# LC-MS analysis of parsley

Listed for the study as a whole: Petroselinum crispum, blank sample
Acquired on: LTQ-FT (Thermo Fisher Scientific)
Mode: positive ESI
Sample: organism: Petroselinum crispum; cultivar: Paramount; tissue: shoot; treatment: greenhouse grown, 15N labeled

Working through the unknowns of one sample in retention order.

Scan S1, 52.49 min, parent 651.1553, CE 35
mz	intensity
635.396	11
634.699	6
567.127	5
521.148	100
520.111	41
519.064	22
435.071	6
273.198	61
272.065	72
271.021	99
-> The ion is C29H31O17+. A better scan would help confirm this. Much of the strong signal is not assigned to this ion.

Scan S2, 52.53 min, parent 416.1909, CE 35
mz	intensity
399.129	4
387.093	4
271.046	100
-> Candidate ion formulas, none certain: C19H30NO9+, score 0.44. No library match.

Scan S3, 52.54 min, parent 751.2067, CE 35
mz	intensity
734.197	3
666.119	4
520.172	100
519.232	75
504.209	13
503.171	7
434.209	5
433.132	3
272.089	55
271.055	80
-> Candidate ion formulas, none certain: C28H40N4O18P+, score 0.09. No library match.

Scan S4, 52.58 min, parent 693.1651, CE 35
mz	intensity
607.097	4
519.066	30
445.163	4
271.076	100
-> Candidate ion formulas, none certain: C25H34N4O17P+, score 0.27. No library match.

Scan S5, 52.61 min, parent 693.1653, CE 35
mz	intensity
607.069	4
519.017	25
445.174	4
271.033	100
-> Candidate ion formulas, none certain: C30H30N4NaO14+, score 0.11. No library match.

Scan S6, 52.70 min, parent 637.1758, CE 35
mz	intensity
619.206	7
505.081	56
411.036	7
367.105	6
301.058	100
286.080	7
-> Ion formula probably C29H33O16+. A better scan would help confirm this. The spectrum may be mixed.

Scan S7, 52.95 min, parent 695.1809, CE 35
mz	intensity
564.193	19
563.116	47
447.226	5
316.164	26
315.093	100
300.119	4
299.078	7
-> Candidate ion formulas, none certain: C25H36N4O17P+, score 0.10. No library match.

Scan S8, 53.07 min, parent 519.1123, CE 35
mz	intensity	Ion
501.070	3
475.055	4
433.038	20
271.061	100	C15H11O5+
-> Ion formula probably C24H23O13+.
Chance of each structure: Malonylgenistin, O=C(O)CC(=O)OCC1OC(Oc2cc(O)c3c(=O)c(-c4ccc(O)cc4)coc3c2)C(O)C(O)C1O as [M+H]+: 0.10; Pelargonidin 3-O-(6-O-malonyl-glucoside), O=C(O)CC(=O)OCC1OC(Oc2cc3c(O)cc(O)cc3[o+]c2-c2ccc(O)cc2)C(O)C(O)C1O as [M]+: 0.07; O=C(O)CC(=O)OCC1OC(Oc2cc(O)c3c(=O)cc(-c4ccc(O)cc4)oc3c2)C(O)C(O)C1O as [M+H]+: 0.07; other: 0.76

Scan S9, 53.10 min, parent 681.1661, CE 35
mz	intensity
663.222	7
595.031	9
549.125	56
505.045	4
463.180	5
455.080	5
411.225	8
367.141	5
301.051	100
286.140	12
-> Ion formula probably C30H33O18+. The spectrum may be mixed.

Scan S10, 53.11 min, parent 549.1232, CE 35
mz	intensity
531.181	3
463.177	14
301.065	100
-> Candidate ion formulas, none certain: C17H31N2O14P2+, score 0.22. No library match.

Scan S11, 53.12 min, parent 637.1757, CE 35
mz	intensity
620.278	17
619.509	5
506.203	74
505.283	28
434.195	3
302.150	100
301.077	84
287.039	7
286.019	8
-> Ion formula probably C29H33O16+.

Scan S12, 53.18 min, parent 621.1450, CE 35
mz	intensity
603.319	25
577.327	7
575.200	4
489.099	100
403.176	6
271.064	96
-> Candidate ion formulas, none certain: C20H35N2O16P2+, score 0.27. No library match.

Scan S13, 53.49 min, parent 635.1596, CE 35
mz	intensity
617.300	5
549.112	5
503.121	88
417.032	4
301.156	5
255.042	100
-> Candidate ion formulas, none certain: C23H32N4O15P+, score 0.09. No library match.

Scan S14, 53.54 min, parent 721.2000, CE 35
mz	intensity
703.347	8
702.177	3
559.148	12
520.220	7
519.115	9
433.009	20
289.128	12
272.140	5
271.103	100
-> Mass differences fit C6H10O5 to 559.148. Candidate ion formulas, none certain: C33H37O18+, score 0.23. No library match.

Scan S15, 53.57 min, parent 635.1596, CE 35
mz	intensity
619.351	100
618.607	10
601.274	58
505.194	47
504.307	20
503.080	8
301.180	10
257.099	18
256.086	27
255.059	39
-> Ion formula probably C27H32NaO16+. A better scan would help confirm this. Much of the strong signal is not assigned to this ion.

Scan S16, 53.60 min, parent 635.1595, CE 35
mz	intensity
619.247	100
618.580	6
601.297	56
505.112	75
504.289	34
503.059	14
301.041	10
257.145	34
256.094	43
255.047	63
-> Ion formula probably C27H32NaO16+. A better scan would help confirm this. Much of the strong signal is not assigned to this ion.

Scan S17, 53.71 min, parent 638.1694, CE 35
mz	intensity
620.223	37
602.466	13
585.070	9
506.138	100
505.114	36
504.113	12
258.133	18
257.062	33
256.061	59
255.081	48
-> No formula scored well. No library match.

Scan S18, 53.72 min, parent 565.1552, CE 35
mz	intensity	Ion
547.291	6
433.073	47
403.217	4
317.115	12
271.059	100	C15H11O5+
-> Ion formula probably C26H29O14+.
Chance of each structure for C26H28O14 [M+H]+: Apiin, O=c1cc(-c2ccc(O)cc2)oc2cc(OC3OC(CO)C(O)C(O)C3OC3OCC(O)(CO)C3O)cc(O)c12: 0.30; other: 0.70

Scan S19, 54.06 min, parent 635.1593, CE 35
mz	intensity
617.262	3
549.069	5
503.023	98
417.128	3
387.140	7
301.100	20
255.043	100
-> Candidate ion formulas, none certain: C23H32N4O15P+, score 0.17. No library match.

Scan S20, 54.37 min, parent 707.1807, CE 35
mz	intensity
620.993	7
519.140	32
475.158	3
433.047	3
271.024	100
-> Candidate ion formulas, none certain: C40H30F3N2O5S+, score 0.17. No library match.

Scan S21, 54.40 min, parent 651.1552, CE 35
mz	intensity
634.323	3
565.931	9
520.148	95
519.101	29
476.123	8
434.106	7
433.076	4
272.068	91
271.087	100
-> The ion is C29H31O17+. A better scan would help confirm this. Much of the strong signal is not assigned to this ion.

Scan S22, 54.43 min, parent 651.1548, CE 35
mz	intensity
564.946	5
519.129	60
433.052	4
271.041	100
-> The ion is C29H31O17+. A better scan would help confirm this.

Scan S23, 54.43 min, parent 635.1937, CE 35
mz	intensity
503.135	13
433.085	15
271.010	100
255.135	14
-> Ion formula probably C28H36NaO15+. A better scan would help confirm this.

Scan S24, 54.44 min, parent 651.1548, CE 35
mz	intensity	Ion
566.129	7
565.391	4
520.074	89
519.131	27
475.999	4
434.113	4
433.222	3
404.131	4
272.031	89	C14H8O6+•
271.102	100	C9H19O9+
-> The ion is C29H31O17+. A better scan would help confirm this.

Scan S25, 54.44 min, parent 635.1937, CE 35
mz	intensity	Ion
618.155	6
504.050	15
503.189	7
474.270	4
434.102	21	C15H23NaO13+•
433.087	11
272.154	99
271.085	100
256.103	10
255.034	15	C7H11O10+
-> Ion formula probably C28H36NaO15+. A better scan would help confirm this.

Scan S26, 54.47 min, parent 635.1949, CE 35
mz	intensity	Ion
504.146	12
503.153	5	C23H28NaO11+ loss of C5H8O4
474.193	4
434.158	21	C22H26O9+•
433.142	10
272.060	86
271.066	100	C8H15O10+
256.158	9
254.992	10
-> Ion formula probably C28H36NaO15+. A better scan would help confirm this.

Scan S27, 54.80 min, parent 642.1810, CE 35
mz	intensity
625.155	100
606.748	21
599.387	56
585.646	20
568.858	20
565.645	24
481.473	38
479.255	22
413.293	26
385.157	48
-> Ion formula probably C31H32NO14+. Much of the strong signal is not assigned to this ion.

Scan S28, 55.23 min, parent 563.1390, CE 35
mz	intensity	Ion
545.110	5
519.139	6
477.101	27	C22H21O12+ loss of C4H6O2
315.122	100	C18H19O5+
-> Ion formula probably C26H27O14+.

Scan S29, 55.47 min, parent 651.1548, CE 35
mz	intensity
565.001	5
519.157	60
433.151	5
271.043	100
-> Candidate ion formulas, none certain: C23H32N4O16P+, score 0.09. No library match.

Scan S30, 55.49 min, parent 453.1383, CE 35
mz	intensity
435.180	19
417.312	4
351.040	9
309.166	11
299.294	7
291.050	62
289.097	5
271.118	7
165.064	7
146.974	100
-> Candidate ion formulas, none certain: C15H26N4O10P+, score 0.14. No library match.
